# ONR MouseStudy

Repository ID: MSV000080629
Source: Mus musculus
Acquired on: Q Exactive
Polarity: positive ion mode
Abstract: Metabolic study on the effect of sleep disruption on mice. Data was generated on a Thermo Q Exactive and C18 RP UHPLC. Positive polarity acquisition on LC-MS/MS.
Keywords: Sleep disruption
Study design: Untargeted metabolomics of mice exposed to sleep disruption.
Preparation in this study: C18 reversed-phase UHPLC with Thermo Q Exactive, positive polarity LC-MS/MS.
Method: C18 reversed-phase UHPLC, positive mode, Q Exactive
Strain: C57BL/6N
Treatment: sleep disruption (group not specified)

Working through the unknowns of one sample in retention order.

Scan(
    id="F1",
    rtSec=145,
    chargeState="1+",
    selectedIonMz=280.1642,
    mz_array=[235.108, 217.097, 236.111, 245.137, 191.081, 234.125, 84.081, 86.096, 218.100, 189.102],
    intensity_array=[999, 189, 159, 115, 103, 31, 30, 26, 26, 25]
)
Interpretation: Best ion formula, uncertain: C14H22N3O3+.
Peaks:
191.081 C10H11N2O2+ (loss of C4H11NO)
217.097 C12H13N2O2+ (loss of C2H9NO)
235.108 C12H15N2O3+ (loss of C2H7N)

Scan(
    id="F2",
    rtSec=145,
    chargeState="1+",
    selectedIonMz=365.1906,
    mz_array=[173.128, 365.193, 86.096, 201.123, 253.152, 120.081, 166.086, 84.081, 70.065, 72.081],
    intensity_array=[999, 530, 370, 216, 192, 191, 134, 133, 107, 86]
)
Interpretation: Low-mass fragments fit 120.081 C8H10N+, 86.096 C5H12N+, 84.081 C5H10N+, 72.081 C4H10N+, 70.065 C4H8N+. Commonly read as 120.081 (phenylalanine immonium), 86.096 (leucine or isoleucine immonium), though other structures fit. Formula candidates: C15H29N2O8+, score 0.50.

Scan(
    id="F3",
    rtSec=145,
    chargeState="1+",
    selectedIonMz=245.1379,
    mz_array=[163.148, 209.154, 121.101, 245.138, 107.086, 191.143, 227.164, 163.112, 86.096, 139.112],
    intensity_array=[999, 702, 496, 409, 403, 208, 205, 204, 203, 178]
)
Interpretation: Low-mass fragments fit 107.086 C8H11+, 86.096 C5H12N+. Commonly read as 86.096 (leucine or isoleucine immonium), though other structures fit.

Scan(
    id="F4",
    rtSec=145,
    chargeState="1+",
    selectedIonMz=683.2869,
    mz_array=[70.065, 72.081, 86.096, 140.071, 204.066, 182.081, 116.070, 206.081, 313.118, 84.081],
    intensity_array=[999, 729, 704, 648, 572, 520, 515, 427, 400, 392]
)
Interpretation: Low-mass fragments fit 140.071 C7H10NO2+, 116.070 C5H10NO2+, 86.096 C5H12N+, 84.081 C5H10N+, 72.081 C4H10N+, 70.065 C4H8N+. Commonly read as 86.096 (leucine or isoleucine immonium), 84.081 (lysine or pipecolate immonium), 70.065 (proline immonium), though other structures fit.

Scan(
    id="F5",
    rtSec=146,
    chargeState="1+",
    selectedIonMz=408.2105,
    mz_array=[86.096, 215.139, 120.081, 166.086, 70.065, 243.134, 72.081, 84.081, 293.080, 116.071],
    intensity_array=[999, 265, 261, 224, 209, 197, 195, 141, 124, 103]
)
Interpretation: [M+H]+ of C20H29N3O6; a weak lead is Ile-Glu-Phe, CCC(C)C(N)C(=O)NC(CCC(=O)O)C(=O)NC(Cc1ccccc1)C(=O)O or something close to it.
Chance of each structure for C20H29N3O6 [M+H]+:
Ile-Glu-Phe, CCC(C)C(N)C(=O)NC(CCC(=O)O)C(=O)NC(Cc1ccccc1)C(=O)O 0.34
Leu-Glu-Phe, CC(C)CC(N)C(=O)NC(CCC(=O)O)C(=O)NC(Cc1ccccc1)C(=O)O 0.09
Glu-Ile-Phe, CCC(C)C(NC(=O)C(N)CCC(=O)O)C(=O)NC(Cc1ccccc1)C(=O)O 0.04
other 0.53
Peaks:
70.065 C4H8N+
72.081 C4H10N+
84.081 C5H10N+
86.096 C5H12N+
116.071 C5H10NO2+
120.081 C8H10N+
166.086 C9H12NO2+
215.139 C10H19N2O3+
243.134 C11H19N2O4+

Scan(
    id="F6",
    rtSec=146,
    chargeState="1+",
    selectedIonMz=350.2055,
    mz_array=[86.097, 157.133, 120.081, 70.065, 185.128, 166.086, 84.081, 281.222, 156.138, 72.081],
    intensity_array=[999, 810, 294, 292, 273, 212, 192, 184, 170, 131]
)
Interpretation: Ion C18H28N3O4+, likely [M+H]+ of C18H27N3O4; structure open.
Chance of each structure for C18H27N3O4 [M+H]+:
Ala-Ile-Phe, CCC(C)C(NC(=O)C(C)N)C(=O)NC(Cc1ccccc1)C(=O)O 0.08
Leu-Ala-Phe, CC(C)CC(N)C(=O)NC(C)C(=O)NC(Cc1ccccc1)C(=O)O 0.05
other 0.87
Peaks:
70.065 C4H8N+
72.081 C4H10N+
84.081 C5H10N+
86.097 C5H12N+
120.081 C8H10N+
156.138 C9H18NO+
157.133 C8H17N2O+
166.086 C9H12NO2+
185.128 C9H17N2O2+

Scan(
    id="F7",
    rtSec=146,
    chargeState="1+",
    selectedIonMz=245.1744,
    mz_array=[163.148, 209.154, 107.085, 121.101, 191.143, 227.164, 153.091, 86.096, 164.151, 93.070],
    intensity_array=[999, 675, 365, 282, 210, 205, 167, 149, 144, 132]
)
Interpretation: Losses from the precursor: H2O to 227.164, 2 H2O to 209.154, 3 H2O to 191.143. Low-mass fragments fit 86.096 C5H12N+.

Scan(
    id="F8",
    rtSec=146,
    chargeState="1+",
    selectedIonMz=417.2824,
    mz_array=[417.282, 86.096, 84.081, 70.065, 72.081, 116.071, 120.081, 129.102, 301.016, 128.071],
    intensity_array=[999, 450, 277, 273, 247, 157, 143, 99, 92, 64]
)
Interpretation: Low-mass fragments fit 129.102 C6H13N2O+, 120.081 C8H10N+, 116.071 C5H10NO2+, 86.096 C5H12N+, 84.081 C5H10N+, 72.081 C4H10N+, 70.065 C4H8N+. Commonly read as 120.081 (phenylalanine immonium), 86.096 (leucine or isoleucine immonium), 84.081 (lysine or pipecolate immonium), though other structures fit. Formula candidates: C18H37N6O5+, score 0.18.

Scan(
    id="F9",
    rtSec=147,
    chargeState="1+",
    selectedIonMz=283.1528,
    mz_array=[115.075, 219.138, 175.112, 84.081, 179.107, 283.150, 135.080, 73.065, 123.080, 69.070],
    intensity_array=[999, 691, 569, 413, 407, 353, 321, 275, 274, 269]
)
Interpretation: Losses from the precursor: CH2O2 + H2O to 219.138. Low-mass fragments fit 84.081 C5H10N+, 73.065 C4H9O+, 69.070 C5H9+. Commonly read as 84.081 (lysine or pipecolate immonium), though other structures fit.

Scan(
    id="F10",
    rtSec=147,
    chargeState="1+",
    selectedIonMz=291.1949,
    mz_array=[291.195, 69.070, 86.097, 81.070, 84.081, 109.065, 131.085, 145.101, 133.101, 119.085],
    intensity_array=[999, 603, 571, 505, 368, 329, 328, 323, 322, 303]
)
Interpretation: Low-mass fragments fit 145.101 C11H13+, 133.101 C10H13+, 131.085 C10H11+, 119.085 C9H11+, 86.097 C5H12N+, 84.081 C5H10N+, 81.070 C6H9+, 69.070 C5H9+. Commonly read as 86.097 (leucine or isoleucine immonium), 84.081 (lysine or pipecolate immonium), though other structures fit.

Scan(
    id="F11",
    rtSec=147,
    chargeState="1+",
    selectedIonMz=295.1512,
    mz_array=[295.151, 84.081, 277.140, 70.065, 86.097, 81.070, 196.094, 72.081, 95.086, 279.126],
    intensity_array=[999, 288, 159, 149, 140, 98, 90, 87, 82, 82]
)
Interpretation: Losses from the precursor: H2O to 277.140. Low-mass fragments fit 95.086 C7H11+, 86.097 C5H12N+, 84.081 C5H10N+, 81.070 C6H9+, 72.081 C4H10N+, 70.065 C4H8N+. Commonly read as 86.097 (leucine or isoleucine immonium), 84.081 (lysine or pipecolate immonium), 70.065 (proline immonium), though other structures fit. Formula candidates: C11H23N2O7+, score 0.49.

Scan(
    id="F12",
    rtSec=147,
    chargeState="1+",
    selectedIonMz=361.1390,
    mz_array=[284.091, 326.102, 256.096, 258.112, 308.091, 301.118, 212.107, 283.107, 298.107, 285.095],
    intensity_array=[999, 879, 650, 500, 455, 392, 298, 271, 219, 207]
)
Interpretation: Best ion formula, uncertain: C18H21N2O6+. The call may need more than this one scan.
Peaks:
212.107 C14H14NO+
256.096 C15H14NO3+
258.112 C15H16NO3+
283.107 C16H15N2O3+ (loss of C2H6O3)
284.091 C16H14NO4+ (loss of C2H7NO2)
298.107 C17H16NO4+ (loss of CH5NO2)
301.118 C16H17N2O4+ (loss of C2H4O2)
308.091 C18H14NO4+ (loss of 2 H2O + NH3)
326.102 C18H16NO5+ (loss of H2O + NH3)

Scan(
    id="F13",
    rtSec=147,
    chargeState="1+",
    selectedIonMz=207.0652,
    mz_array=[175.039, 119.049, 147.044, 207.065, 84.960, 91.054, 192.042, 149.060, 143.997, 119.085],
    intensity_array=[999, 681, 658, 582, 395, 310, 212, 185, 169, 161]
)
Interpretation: Likely Sinapic acid, COc1cc(C=CC(=O)O)cc(OC)c1O (C11H12O5, [M+H-H2O]+). Likely class: Cinnamic acids and derivatives.
Chance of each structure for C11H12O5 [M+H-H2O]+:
Sinapic acid, COc1cc(C=CC(=O)O)cc(OC)c1O 0.80
other 0.20
Peaks:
91.054 C7H7+ benzyl/tropylium
119.049 C8H7O+ (loss of C3H4O3)
119.085 C9H11+ (loss of C2O4)
147.044 C9H7O2+ coumaroyl acylium
149.060 C9H9O2+ (loss of C2H2O2)
175.039 C10H7O3+ (loss of CH4O)
192.042 C10H8O4+•
207.065 C11H11O4+ (precursor)

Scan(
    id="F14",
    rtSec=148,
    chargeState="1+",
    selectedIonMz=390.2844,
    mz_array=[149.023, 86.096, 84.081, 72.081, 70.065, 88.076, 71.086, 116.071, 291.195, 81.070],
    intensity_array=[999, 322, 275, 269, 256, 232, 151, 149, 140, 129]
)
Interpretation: Best ion formula, uncertain: C20H40NO6+. A better scan would help confirm this.
Peaks:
71.086 C5H11+
81.070 C6H9+
149.023 C8H5O3+
291.195 C18H27O3+ (loss of C2H13NO3)

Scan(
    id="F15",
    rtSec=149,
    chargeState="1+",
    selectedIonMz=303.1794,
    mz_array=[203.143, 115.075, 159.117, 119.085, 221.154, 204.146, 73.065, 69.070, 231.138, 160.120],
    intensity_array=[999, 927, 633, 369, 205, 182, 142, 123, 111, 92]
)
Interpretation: Ion C15H27O6+, likely [M+H]+ of C15H26O6; structure open.
Peaks:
69.070 C5H9+
73.065 C4H9O+
115.075 C6H11O2+
119.085 C9H11+
159.117 C12H15+
203.143 C14H19O+
221.154 C14H21O2+ (loss of CH6O4)
231.138 C15H19O2+ (loss of H8O4)

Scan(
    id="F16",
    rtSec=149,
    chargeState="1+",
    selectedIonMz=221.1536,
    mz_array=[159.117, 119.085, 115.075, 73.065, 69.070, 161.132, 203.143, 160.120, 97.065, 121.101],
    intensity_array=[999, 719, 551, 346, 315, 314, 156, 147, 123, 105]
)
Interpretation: Ion C14H21O2+, likely [M+H]+ of C14H20O2; structure open.
Peaks:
69.070 C5H9+
73.065 C4H9O+
97.065 C6H9O+
115.075 C6H11O2+
119.085 C9H11+
159.117 C12H15+ (loss of C2H6O2)
161.132 C12H17+ (loss of C2H4O2)
203.143 C14H19O+ (loss of H2O)

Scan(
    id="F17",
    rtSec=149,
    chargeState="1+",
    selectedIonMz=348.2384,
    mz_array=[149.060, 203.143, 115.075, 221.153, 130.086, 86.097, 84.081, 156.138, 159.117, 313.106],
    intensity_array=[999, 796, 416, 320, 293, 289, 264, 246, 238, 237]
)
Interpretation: Low-mass fragments fit 86.097 C5H12N+, 84.081 C5H10N+. Commonly read as 86.097 (leucine or isoleucine immonium), 84.081 (lysine or pipecolate immonium), though other structures fit. Formula candidates: C17H34NO6+, score 0.47.

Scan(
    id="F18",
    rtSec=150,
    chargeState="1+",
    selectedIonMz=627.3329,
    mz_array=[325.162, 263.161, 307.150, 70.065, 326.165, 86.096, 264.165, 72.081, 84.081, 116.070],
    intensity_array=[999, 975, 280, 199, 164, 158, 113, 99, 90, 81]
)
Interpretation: Best ion formula, uncertain: C28H47N6O10+. Another ion of the same compound would help confirm this.
Peaks:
70.065 C4H8N+
72.081 C4H10N+
84.081 C5H10N+
86.096 C5H12N+
116.070 C5H10NO2+

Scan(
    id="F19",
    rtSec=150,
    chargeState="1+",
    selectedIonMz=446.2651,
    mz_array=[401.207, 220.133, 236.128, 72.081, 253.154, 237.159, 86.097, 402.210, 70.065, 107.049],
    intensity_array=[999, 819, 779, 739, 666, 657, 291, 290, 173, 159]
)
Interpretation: Best ion formula, uncertain: C24H36N3O5+. A better scan would help confirm this.
Peaks:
70.065 C4H8N+
72.081 C4H10N+
86.097 C5H12N+
107.049 C7H7O+
220.133 C13H18NO2+
236.128 C13H18NO3+
237.159 C13H21N2O2+
253.154 C13H21N2O3+
401.207 C22H29N2O5+ (loss of C2H7N)

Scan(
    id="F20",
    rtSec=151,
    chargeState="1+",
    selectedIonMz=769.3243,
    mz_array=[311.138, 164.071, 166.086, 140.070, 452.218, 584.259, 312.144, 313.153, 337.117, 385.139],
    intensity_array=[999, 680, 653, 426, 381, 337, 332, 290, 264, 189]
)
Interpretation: No confident match or formula.

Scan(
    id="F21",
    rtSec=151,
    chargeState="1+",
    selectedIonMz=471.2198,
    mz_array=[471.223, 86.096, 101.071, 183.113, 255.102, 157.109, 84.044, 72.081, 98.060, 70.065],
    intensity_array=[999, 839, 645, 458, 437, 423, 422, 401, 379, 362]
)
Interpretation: Low-mass fragments fit 101.071 C4H9N2O+, 86.096 C5H12N+, 84.044 C4H6NO+, 72.081 C4H10N+, 70.065 C4H8N+. Commonly read as 86.096 (leucine or isoleucine immonium), 84.044 (glutamate or glutamine fragment), 70.065 (proline immonium), though other structures fit.

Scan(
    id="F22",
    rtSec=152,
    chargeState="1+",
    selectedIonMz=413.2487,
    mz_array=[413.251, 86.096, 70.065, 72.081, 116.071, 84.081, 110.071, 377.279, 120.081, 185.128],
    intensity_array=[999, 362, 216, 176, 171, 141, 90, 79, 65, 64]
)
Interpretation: Low-mass fragments fit 120.081 C8H10N+, 116.071 C5H10NO2+, 86.096 C5H12N+, 84.081 C5H10N+, 72.081 C4H10N+, 70.065 C4H8N+. Commonly read as 120.081 (phenylalanine immonium), 86.096 (leucine or isoleucine immonium), 84.081 (lysine or pipecolate immonium), though other structures fit.

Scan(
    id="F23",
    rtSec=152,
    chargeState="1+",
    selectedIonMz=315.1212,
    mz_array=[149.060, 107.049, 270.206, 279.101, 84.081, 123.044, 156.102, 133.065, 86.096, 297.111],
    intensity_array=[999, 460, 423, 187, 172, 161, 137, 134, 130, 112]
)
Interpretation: Losses from the precursor: H2O to 297.111, 2 H2O to 279.101. Low-mass fragments fit 86.096 C5H12N+, 84.081 C5H10N+. Commonly read as 84.081 (lysine or pipecolate immonium), though other structures fit.

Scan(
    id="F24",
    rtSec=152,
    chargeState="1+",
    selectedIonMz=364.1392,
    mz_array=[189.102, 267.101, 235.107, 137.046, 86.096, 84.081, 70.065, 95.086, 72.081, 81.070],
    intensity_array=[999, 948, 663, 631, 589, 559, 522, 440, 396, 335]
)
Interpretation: Best ion formula, uncertain: C18H22NO7+. Another ion of the same compound would help confirm this.
Peaks:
70.065 C4H8N+
72.081 C4H10N+
81.070 C6H9+
84.081 C5H10N+
86.096 C5H12N+
95.086 C7H11+
267.101 C17H15O3+ (loss of CH7NO4)

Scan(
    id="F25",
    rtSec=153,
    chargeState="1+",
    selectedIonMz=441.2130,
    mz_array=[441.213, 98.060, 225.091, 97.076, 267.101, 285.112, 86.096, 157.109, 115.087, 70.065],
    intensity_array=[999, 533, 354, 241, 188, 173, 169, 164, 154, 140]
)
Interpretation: Ion C23H29N4O5+, likely [M+H]+ of C23H28N4O5; structure open.
Chance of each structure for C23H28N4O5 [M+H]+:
N=C(N)NCCCCNC(=O)C1c2cc(CCC(=O)O)ccc2OC1c1ccc(O)cc1 (in silico) 0.13
N=C(N)NCCCCNC(=O)C1C(c2ccc(O)cc2)C(C(=O)O)C1c1ccc(O)cc1 (in silico) 0.03
other 0.84
Peaks:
70.065 C4H8N+
86.096 C5H12N+
97.076 C5H9N2+
98.060 C5H8NO+
115.087 C5H11N2O+
157.109 C6H13N4O+
225.091 C15H13O2+
267.101 C17H15O3+
285.112 C17H17O4+
441.213 C23H29N4O5+ (precursor)

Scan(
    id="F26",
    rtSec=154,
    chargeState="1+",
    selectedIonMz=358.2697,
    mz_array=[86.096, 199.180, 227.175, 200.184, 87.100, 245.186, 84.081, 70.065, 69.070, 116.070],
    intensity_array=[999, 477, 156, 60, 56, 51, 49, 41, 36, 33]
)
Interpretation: Ion C18H36N3O4+, likely [M+H]+ of C18H35N3O4; structure open.
Chance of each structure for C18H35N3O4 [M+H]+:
Leu-leu-leu, CC(C)CC(N)C(=O)NC(CC(C)C)C(=O)NC(CC(C)C)C(=O)O 0.15
Ile-Ile-Ile, CCC(C)C(N)C(=O)NC(C(=O)NC(C(=O)O)C(C)CC)C(C)CC 0.04
other 0.81
Peaks:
70.065 C4H8N+
84.081 C5H10N+
86.096 C5H12N+
199.180 C11H23N2O+
227.175 C12H23N2O2+
245.186 C12H25N2O3+

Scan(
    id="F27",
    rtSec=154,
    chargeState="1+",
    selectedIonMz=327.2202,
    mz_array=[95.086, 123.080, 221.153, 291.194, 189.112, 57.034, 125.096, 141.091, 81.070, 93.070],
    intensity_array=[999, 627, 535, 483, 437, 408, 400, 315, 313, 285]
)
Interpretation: Low-mass fragments fit 95.086 C7H11+, 93.070 C7H9+, 81.070 C6H9+, 57.034 C3H5O+.

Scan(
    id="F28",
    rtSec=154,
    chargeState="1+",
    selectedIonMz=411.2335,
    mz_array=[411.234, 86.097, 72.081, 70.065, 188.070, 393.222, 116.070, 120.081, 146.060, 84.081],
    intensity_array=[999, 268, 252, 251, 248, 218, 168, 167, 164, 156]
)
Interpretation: Formula candidates: C17H35N2O9+, score 0.77. If right, neutral C17H34N2O9, [M+H]+. Under C17H35N2O9+: main product ions: 393.222 C17H33N2O8+, 188.070 C11H10NO2+, 146.060 C9H8NO+, 120.081 C8H10N+, 116.070 C5H10NO2+, 86.097 C5H12N+, 84.081 C5H10N+, 72.081 C4H10N+, 70.065 C4H8N+.

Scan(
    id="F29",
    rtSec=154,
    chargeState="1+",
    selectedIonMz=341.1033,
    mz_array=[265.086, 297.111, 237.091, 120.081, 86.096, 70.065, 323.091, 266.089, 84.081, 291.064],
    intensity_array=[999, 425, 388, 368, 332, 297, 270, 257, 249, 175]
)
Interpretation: Low-mass fragments fit 120.081 C8H10N+, 86.096 C5H12N+, 84.081 C5H10N+, 70.065 C4H8N+. Commonly read as 120.081 (phenylalanine immonium), 86.096 (leucine or isoleucine immonium), 84.081 (lysine or pipecolate immonium), though other structures fit.

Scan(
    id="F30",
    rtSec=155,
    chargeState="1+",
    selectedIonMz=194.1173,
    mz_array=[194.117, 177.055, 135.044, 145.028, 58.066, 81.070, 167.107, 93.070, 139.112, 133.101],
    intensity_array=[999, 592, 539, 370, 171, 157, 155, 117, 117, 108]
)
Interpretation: Best ion formula, uncertain: C11H16NO2+.
Chance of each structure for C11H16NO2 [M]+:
(4-carboxyphenyl)methyl-trimethylazanium, C[N+](C)(C)Cc1ccc(C(=O)O)cc1 0.16
other 0.84
Peaks:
58.066 C3H8N+
81.070 C6H9+
93.070 C7H9+
133.101 C10H13+ (loss of CH3NO2)
135.044 C8H7O2+ (loss of C3H9N)
139.112 C9H15O+ (loss of C2HNO)
167.107 C10H15O2+ (loss of HCN)
194.117 C11H16NO2+ (precursor)

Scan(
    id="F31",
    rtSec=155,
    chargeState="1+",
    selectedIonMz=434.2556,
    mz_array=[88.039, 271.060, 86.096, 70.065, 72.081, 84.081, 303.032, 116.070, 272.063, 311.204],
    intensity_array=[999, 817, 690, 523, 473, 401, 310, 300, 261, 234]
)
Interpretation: Low-mass fragments fit 116.070 C5H10NO2+, 88.039 C3H6NO2+, 86.096 C5H12N+, 84.081 C5H10N+, 72.081 C4H10N+, 70.065 C4H8N+. Commonly read as 86.096 (leucine or isoleucine immonium), 84.081 (lysine or pipecolate immonium), 70.065 (proline immonium), though other structures fit.

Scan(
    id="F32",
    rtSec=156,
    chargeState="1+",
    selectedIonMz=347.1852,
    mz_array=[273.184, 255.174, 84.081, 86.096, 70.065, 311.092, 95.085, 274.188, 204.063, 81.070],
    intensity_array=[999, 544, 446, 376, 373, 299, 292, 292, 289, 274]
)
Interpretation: Losses from the precursor: C2H2O3 to 273.184. Low-mass fragments fit 95.085 C7H11+, 86.096 C5H12N+, 84.081 C5H10N+, 81.070 C6H9+, 70.065 C4H8N+. Commonly read as 86.096 (leucine or isoleucine immonium), 84.081 (lysine or pipecolate immonium), 70.065 (proline immonium), though other structures fit.

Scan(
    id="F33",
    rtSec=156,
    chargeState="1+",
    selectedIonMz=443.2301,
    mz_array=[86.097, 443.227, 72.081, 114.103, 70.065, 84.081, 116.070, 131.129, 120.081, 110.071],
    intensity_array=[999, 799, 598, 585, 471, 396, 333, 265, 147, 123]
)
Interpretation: Ion C23H31N4O5+, likely [M+H]+ of C23H30N4O5; structure open. A better scan would help confirm this.
Peaks:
70.065 C4H8N+
72.081 C4H10N+
84.081 C5H10N+
86.097 C5H12N+
110.071 C5H8N3+
114.103 C5H12N3+
116.070 C5H10NO2+
120.081 C8H10N+
131.129 C5H15N4+
443.227 C23H31N4O5+ (precursor)

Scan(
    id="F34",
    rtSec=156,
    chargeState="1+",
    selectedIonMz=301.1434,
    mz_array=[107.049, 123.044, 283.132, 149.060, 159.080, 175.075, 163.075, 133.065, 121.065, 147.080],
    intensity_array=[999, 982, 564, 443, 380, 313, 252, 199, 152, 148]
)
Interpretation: Losses from the precursor: H2O to 283.132.
